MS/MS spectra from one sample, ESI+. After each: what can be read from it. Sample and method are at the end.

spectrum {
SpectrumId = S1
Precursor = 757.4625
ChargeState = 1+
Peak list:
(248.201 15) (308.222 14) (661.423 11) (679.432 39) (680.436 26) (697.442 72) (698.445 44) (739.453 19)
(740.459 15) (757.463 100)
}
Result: Best ion formula, uncertain: C42H65N2O10+. This scan alone may not settle the call. Retention 13.7 min.
Assigned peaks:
  m/z 248.201 C16H26NO+
  m/z 308.222 C18H30NO3+
  m/z 679.432 C40H59N2O7+ loss of C2H6O3
  m/z 680.436 C37H62NO10+ loss of C5H3N
  m/z 697.442 C40H61N2O8+ loss of C2H4O2
  m/z 739.453 C42H63N2O9+ loss of H2O
  m/z 740.459 C42H64N2O9+•
  m/z 757.463 precursor

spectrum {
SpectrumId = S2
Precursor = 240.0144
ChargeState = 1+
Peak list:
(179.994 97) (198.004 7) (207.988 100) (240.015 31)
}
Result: Likely methyl 2-(1,3-benzothiazol-2-ylsulfanyl)acetate, COC(=O)CSc1nc2ccccc2s1 (C10H9NO2S2, [M+H]+). Retention 14.1 min.
Assigned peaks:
  m/z 179.994 C8H6NS2+ (piece *CSc1nc2ccccc2s1)
  m/z 198.004 C8H8NOS2+ loss of C2H2O
  m/z 207.988 C9H6NOS2+ loss of CH4O
  m/z 240.015 precursor
Ranked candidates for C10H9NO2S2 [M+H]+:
  methyl 2-(1,3-benzothiazol-2-ylsulfanyl)acetate, COC(=O)CSc1nc2ccccc2s1 80%
  none of these 20%

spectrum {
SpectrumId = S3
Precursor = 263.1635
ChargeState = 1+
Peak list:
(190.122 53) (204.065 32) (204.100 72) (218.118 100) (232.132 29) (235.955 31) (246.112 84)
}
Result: Ion formula C16H23O3+; adduct and structure open. This scan alone may not settle the call. Retention 13.3 min.

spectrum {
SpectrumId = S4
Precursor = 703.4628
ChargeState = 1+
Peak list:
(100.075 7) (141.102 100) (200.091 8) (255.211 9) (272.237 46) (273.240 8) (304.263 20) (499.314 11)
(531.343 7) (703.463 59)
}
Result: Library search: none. Candidate ion formulas, none certain: C38H63N4O8+ (84% of fragment height). Fragments with one fitting formula: 141.102 C7H13N2O+, 100.075 C5H10NO+. Retention 13.7 min.

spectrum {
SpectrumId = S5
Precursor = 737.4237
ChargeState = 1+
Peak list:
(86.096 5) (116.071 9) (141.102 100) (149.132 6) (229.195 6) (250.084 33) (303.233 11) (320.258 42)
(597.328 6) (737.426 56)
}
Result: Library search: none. No confident formula. Fragments with one fitting formula: 149.132 C11H17+, 141.102 C7H13N2O+, 116.071 C5H10NO2+, 86.096 C5H12N+. Retention 14.1 min.

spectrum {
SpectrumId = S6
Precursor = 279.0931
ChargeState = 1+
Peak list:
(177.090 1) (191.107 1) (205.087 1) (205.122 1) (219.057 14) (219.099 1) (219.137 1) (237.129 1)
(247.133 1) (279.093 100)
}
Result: Ion formula C18H16OP+; adduct and structure open. Retention 13.5 min.

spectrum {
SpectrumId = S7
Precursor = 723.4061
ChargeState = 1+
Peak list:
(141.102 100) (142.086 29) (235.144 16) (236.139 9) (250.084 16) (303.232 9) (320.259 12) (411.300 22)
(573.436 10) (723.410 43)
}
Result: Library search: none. No confident formula. Fragments with one fitting formula: 142.086 C7H12NO2+, 141.102 C7H13N2O+. Retention 13.7 min.

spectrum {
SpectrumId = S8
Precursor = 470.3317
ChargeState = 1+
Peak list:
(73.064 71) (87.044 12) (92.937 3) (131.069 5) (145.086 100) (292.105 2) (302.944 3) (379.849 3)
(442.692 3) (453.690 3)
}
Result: Ion C22H48NO9+, likely [M+NH4]+ of C22H44O9; structure open. Retention 14.1 min.
Assigned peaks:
  m/z 73.064 C4H9O+
  m/z 87.044 C4H7O2+
  m/z 131.069 C6H11O3+
  m/z 145.086 C7H13O3+

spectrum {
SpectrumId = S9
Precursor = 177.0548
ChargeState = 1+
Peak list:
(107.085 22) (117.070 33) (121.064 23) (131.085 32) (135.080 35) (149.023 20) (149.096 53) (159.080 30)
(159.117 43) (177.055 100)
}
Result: Best ion formula, uncertain: C10H9O3+. Retention 13.9 min.

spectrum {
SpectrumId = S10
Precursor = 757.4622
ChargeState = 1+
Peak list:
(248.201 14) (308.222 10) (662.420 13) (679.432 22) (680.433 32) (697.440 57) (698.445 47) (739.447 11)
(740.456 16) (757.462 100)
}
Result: Best ion formula, uncertain: C42H65N2O10+. This scan alone may not settle the call. Retention 13.7 min.

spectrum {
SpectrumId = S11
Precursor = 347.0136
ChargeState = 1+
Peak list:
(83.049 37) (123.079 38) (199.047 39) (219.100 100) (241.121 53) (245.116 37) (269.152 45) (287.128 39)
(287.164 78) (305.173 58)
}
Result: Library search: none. No confident formula. Fragments with one fitting formula: 83.049 C5H7O+. Retention 13.2 min.

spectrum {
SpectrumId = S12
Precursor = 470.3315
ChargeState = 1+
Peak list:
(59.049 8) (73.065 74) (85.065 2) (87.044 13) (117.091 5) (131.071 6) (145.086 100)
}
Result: Ion C22H48NO9+, likely [M+NH4]+ of C22H44O9; structure open. Retention 14.0 min.
Assigned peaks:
  m/z 59.049 C3H7O+
  m/z 73.065 C4H9O+
  m/z 87.044 C4H7O2+
  m/z 117.091 C6H13O2+
  m/z 131.071 C6H11O3+
  m/z 145.086 C7H13O3+

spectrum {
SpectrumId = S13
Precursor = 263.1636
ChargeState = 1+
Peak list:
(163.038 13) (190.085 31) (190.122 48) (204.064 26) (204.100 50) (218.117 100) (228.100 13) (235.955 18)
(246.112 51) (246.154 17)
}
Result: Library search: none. No confident formula. Retention 13.2 min.

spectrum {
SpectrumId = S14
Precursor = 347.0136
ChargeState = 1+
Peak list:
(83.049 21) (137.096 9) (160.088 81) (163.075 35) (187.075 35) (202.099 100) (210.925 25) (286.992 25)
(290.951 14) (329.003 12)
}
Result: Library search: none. No confident formula. Losses from the precursor: H2O to 329.003, C4H8 to 290.951, C2H4O2 to 286.992. Fragments with one fitting formula: 137.096 C9H13O+, 83.049 C5H7O+. Retention 13.5 min.

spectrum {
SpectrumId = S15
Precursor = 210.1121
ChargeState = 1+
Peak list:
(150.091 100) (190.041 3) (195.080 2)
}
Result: Ion C11H16NO3+, likely [M+H]+ of C11H15NO3; structure open. Retention 13.4 min.
Assigned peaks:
  m/z 150.091 C9H12NO+ loss of C2H4O2

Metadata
Source given for the study: environmental samples
Instrument: Q Exactive
Preparation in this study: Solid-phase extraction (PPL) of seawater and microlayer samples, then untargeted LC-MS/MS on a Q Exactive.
Extract: solid-phase extraction (PPL)
Material: dissolved organic matter
Setting: seaspray mesocosm
Study: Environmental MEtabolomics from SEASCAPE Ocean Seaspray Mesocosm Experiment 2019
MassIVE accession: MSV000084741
